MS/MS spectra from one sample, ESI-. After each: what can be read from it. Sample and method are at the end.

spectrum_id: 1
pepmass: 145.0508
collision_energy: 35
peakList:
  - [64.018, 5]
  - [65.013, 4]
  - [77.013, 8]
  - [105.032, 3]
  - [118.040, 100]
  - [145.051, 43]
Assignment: Peaks explained: 118.040 C6H4N3-, 77.013 C4HN2-, 65.013 C3HN2-, 64.018 C4H2N-. C7H5N4-; most likely C7H6N4 as [M-H]-. No structure assigned. It comes off at 19.5 min.

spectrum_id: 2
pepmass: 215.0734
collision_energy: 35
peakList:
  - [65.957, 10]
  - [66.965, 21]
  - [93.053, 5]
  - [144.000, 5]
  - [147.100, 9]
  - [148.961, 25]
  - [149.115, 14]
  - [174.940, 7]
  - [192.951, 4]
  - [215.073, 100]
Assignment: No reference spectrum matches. No confident formula. It comes off at 19.7 min.

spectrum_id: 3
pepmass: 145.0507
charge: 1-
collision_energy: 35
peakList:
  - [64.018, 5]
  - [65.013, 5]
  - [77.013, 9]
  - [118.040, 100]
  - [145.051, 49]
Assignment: C7H5N4-; most likely C7H6N4 as [M-H]-. No structure assigned. It comes off at 19.9 min.

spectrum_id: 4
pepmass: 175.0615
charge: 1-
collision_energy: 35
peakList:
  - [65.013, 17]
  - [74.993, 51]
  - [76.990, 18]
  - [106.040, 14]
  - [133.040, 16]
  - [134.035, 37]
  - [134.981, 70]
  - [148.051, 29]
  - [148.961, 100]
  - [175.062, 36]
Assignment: Ion formula probably C7H11O5-. Much of the strong signal is not assigned to this ion. It comes off at 19.4 min.

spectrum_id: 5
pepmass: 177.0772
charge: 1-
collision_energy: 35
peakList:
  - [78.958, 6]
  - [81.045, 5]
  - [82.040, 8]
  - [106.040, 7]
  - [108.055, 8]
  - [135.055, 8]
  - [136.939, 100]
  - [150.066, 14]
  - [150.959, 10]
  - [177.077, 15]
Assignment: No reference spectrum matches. No confident formula. Losses from the precursor: HCN to 150.066. Low-mass fragments fit 106.040 C5H4N3-, 82.040 C3H4N3-. It comes off at 19.7 min.

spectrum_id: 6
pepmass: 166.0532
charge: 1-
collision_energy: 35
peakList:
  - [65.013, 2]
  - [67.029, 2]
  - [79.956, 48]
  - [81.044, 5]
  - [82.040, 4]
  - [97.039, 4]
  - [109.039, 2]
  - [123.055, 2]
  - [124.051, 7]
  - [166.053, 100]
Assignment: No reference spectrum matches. No confident formula. It comes off at 19.3 min.

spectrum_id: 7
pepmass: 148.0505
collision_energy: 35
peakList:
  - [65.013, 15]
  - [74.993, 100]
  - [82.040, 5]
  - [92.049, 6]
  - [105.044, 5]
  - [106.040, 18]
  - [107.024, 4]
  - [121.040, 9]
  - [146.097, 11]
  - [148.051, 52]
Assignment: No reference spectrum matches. No confident formula. Losses from the precursor: C2H2O to 106.040. Low-mass fragments fit 106.040 C5H4N3-, 92.049 C6H6N-. It comes off at 19.3 min.

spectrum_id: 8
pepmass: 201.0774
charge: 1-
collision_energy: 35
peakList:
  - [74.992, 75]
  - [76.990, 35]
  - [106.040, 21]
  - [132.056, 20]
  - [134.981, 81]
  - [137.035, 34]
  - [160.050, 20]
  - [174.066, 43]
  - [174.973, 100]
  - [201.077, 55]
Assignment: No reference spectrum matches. No confident formula. It comes off at 19.4 min.

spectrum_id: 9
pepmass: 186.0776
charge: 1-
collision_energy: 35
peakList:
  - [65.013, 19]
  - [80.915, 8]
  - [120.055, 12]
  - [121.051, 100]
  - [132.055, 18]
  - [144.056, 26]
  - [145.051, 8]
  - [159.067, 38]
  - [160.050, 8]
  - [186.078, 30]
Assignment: C9H8N5-; most likely C9H9N5 as [M-H]-. No structure assigned. This scan alone may not settle the call. It comes off at 19.9 min.

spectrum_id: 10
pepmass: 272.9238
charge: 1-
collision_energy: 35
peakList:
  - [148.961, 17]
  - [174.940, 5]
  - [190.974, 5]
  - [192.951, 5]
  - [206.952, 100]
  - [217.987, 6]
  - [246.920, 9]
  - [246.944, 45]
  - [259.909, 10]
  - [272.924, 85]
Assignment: Reads as inorganic or metal-containing ion. It comes off at 19.7 min.

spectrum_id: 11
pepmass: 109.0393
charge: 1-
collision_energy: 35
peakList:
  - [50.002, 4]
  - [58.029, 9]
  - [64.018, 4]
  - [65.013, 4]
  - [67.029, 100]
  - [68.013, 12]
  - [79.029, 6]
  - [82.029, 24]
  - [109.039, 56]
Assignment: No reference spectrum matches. No confident formula. Losses from the precursor: HCN to 82.029, C2H2O to 67.029. Low-mass fragments fit 82.029 C4H4NO-, 68.013 C3H2NO-, 67.029 C3H3N2-. It comes off at 19.5 min.

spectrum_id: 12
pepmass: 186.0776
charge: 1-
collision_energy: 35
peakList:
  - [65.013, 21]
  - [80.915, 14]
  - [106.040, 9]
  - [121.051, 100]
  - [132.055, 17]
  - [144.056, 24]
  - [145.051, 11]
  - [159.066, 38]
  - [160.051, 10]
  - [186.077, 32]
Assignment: C9H8N5-; most likely C9H9N5 as [M-H]-. No structure assigned. This scan alone may not settle the call. It comes off at 19.4 min.

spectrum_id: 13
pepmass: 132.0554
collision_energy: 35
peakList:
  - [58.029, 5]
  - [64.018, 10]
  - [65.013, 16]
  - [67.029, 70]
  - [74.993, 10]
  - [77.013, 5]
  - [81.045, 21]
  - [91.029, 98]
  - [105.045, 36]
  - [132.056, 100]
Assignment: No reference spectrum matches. No confident formula. Losses from the precursor: HCN to 105.045. Low-mass fragments fit 105.045 C6H5N2-, 91.029 C5H3N2-, 64.018 C4H2N-. It comes off at 19.4 min.

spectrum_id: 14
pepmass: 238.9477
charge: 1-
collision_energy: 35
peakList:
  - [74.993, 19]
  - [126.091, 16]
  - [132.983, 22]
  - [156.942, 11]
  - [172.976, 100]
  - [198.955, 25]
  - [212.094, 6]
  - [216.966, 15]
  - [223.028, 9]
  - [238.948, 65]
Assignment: Reads as inorganic or metal-containing ion. It comes off at 19.6 min.

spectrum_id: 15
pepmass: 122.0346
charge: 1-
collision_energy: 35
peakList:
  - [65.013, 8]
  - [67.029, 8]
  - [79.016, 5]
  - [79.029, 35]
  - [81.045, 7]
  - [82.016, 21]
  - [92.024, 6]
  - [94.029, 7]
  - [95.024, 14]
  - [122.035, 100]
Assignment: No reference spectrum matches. No confident formula. Losses from the precursor: HCN to 95.024, CH2O to 92.024, HNCO to 79.029. Low-mass fragments fit 95.024 C4H3N2O-, 79.029 C4H3N2-, 67.029 C3H3N2-. It comes off at 19.4 min.

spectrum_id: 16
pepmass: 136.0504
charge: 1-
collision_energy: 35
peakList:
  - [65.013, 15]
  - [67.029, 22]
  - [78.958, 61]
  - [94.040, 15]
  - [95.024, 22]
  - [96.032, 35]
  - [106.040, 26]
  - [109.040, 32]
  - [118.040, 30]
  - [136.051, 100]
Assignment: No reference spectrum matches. No confident formula. Losses from the precursor: H2O to 118.040, HCN to 109.040, CH2O to 106.040, C2H2O to 94.040. Low-mass fragments fit 109.040 C5H5N2O-, 95.024 C4H3N2O-, 67.029 C3H3N2-. It comes off at 19.8 min.

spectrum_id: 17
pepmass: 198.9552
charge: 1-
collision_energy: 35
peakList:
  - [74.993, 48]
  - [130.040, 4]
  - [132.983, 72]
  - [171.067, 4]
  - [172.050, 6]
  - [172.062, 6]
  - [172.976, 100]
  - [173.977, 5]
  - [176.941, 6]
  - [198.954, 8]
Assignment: Reads as inorganic or metal-containing ion. It comes off at 19.6 min.

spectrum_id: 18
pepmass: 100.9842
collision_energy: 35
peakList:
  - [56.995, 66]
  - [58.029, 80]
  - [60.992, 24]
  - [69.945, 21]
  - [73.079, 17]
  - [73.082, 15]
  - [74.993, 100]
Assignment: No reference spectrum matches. No confident formula. Losses from the precursor: CO2 to 56.995. It comes off at 19.7 min.

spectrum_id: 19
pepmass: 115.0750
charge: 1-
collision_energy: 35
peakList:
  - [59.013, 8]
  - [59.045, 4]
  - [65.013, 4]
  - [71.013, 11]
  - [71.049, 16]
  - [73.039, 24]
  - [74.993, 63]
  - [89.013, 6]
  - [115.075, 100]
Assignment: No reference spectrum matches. No confident formula. Losses from the precursor: C4H8 to 59.013. Low-mass fragments fit 73.039 C2H5N2O-, 71.013 C3H3O2-, 59.013 C2H3O2-. It comes off at 19.9 min.

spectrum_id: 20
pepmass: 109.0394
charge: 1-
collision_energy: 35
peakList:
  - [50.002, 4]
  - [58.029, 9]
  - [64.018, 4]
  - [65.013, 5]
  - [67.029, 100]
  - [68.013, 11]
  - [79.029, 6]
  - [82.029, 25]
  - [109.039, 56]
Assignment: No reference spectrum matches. No confident formula. Losses from the precursor: HCN to 82.029, C2H2O to 67.029. Low-mass fragments fit 82.029 C4H4NO-, 68.013 C3H2NO-, 67.029 C3H3N2-. It comes off at 19.8 min.

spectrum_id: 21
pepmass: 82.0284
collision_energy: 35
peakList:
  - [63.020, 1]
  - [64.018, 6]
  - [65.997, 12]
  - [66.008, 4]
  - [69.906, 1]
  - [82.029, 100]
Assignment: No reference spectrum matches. No confident formula. Losses from the precursor: H2O to 64.018. Low-mass fragments fit 64.018 C4H2N-. It comes off at 19.4 min.

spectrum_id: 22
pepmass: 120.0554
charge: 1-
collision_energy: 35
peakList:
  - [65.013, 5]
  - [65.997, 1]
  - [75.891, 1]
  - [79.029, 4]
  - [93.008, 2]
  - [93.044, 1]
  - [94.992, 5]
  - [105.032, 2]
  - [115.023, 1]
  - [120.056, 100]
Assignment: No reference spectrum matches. No confident formula. Losses from the precursor: HCN to 93.044. Low-mass fragments fit 93.044 C5H5N2-, 79.029 C4H3N2-. It comes off at 19.9 min.

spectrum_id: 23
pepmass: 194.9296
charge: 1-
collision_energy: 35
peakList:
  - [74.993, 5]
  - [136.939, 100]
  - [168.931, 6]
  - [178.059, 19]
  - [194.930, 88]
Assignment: Reads as inorganic or metal-containing ion. It comes off at 19.5 min.

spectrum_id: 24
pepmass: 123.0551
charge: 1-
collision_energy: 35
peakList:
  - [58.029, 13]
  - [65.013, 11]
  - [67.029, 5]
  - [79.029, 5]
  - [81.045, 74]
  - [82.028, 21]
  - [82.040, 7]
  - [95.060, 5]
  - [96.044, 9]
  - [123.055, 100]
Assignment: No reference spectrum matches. No confident formula. Losses from the precursor: HCN to 96.044, C2H2O to 81.045. Low-mass fragments fit 82.040 C3H4N3-, 82.028 C4H4NO-, 81.045 C4H5N2-. It comes off at 19.4 min.

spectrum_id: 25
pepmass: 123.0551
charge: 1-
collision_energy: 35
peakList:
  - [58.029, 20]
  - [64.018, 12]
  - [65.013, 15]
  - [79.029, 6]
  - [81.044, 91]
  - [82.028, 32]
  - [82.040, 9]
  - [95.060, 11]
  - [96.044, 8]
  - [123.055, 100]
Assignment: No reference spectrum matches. No confident formula. Losses from the precursor: CO to 95.060, C2H2O to 81.044. Low-mass fragments fit 82.028 C4H4NO-, 81.044 C4H5N2-, 64.018 C4H2N-. It comes off at 19.9 min.

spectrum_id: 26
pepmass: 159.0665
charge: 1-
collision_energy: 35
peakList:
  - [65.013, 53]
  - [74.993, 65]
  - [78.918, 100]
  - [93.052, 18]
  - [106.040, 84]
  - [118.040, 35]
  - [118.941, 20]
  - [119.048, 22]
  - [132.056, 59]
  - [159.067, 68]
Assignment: Ion formula probably C8H7N4-. The call may need more than this one scan. It comes off at 19.5 min.

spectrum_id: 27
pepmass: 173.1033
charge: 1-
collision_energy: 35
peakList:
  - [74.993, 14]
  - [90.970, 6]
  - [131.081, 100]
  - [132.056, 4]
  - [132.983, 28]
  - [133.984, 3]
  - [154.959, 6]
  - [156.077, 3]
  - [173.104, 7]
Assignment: C6H13N4O2-; most likely C6H14N4O2 as [M-H]-. No structure assigned. This scan alone may not settle the call. It comes off at 19.5 min.
Ranked candidates for C6H14N4O2 [M-H]-: Arginine, NC(N)=NCCCC(N)C(=O)O: 14% | other: 86%

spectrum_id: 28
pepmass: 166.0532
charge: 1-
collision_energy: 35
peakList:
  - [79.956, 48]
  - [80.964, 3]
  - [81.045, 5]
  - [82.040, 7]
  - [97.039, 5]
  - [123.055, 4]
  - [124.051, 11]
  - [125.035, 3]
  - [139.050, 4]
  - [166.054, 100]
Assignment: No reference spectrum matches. No confident formula. It comes off at 19.9 min.

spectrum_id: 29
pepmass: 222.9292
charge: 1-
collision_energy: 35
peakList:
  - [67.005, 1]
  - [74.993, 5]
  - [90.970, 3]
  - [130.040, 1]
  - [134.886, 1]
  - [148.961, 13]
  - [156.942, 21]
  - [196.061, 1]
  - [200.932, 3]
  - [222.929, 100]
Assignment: Reads as inorganic or metal-containing ion. It comes off at 19.5 min.

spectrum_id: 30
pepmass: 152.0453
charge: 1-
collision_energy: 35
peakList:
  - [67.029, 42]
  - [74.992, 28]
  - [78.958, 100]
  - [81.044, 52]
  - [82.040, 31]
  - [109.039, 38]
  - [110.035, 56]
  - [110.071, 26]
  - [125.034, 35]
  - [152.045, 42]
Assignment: Ion formula probably C6H6N3O2-. This scan alone may not settle the call. It comes off at 19.8 min.

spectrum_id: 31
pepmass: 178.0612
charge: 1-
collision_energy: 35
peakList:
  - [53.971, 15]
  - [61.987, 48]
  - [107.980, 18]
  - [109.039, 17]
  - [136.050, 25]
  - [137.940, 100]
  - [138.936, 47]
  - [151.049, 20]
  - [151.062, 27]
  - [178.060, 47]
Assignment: Ion formula probably C8H8N3O2-. This scan alone may not settle the call. Much of the strong signal is not assigned to this ion. It comes off at 19.4 min.

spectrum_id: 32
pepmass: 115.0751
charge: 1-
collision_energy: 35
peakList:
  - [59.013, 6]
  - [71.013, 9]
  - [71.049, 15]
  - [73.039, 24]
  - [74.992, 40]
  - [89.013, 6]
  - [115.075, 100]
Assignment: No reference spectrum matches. No confident formula. Losses from the precursor: C4H8 to 59.013. Low-mass fragments fit 73.039 C2H5N2O-, 71.013 C3H3O2-, 59.013 C2H3O2-. It comes off at 19.5 min.

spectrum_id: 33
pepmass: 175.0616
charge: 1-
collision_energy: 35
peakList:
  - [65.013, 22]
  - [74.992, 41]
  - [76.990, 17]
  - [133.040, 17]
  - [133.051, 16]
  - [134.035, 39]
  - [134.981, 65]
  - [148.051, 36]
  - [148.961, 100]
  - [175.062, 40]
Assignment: Ion formula probably C7H11O5-. Much of the strong signal is not assigned to this ion. It comes off at 19.9 min.

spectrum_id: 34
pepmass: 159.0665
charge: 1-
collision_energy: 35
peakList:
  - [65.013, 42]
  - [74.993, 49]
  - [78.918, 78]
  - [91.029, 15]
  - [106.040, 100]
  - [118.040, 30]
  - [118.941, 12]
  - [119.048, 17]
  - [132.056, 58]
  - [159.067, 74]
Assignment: Ion formula probably C8H7N4-. The call may need more than this one scan. It comes off at 19.9 min.

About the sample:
Instrument: Q Exactive
Preparation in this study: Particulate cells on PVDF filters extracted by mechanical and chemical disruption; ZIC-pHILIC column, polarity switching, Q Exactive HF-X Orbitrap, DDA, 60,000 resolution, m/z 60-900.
Time: 96 hours
Dose: 90 nM
Method: HILIC negative mode DDA
Treatment: 13C7,15N-labelled homarine
Material: marine particulate matter on filter
Setting: Puget Sound seawater, 8 m depth, summer
Latitude and longitude as deposited: 48.15 N, 123.01 W
Title: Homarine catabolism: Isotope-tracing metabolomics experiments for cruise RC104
